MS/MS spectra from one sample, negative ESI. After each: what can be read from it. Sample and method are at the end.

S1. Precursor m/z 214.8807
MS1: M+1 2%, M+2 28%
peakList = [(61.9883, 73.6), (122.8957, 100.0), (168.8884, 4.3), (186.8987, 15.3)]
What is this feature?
Likely inorganic or metal-containing ion. tR 26.2 min. CE 53.

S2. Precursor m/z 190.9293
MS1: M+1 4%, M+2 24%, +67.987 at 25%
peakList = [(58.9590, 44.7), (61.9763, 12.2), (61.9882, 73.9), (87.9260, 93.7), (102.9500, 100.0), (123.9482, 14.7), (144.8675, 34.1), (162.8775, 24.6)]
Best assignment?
Likely inorganic or metal-containing ion. tR 26.1 min. CE 53.

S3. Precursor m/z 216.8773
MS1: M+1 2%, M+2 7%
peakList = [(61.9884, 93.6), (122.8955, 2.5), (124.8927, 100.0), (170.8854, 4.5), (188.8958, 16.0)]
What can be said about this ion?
Likely inorganic or metal-containing ion. tR 26.3 min. CE 53.

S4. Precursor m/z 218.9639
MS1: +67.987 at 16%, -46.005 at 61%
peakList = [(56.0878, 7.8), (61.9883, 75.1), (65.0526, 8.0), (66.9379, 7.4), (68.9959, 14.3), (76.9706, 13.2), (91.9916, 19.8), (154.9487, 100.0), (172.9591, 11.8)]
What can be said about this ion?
Mass differences fit CH2O2 to 172.9591, CH2O2 + H2O to 154.9487. tR 26.2 min. CE 53.

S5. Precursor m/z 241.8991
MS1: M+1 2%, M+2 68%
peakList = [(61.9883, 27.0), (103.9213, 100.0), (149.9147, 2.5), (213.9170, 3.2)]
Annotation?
Likely inorganic or metal-containing ion. tR 25.9 min. CE 53.

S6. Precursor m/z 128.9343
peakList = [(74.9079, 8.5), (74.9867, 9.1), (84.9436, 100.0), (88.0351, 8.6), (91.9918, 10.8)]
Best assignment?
Likely inorganic or metal-containing ion. tR 26.1 min. CE 53.

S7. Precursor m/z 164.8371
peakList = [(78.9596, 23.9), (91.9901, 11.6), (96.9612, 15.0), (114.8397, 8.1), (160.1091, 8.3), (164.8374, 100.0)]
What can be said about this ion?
Likely inorganic or metal-containing ion. tR 26.1 min. CE 53.

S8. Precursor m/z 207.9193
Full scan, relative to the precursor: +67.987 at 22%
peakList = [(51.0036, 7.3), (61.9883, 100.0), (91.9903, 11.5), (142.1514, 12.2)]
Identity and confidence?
Likely inorganic or metal-containing ion. A better scan would help confirm this. tR 26.3 min. CE 53.

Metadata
Mass spectrometer: Thermo Q Exactive Orbitrap
Study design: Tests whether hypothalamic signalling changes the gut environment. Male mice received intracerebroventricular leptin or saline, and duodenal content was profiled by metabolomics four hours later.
Run type: pooled QC
This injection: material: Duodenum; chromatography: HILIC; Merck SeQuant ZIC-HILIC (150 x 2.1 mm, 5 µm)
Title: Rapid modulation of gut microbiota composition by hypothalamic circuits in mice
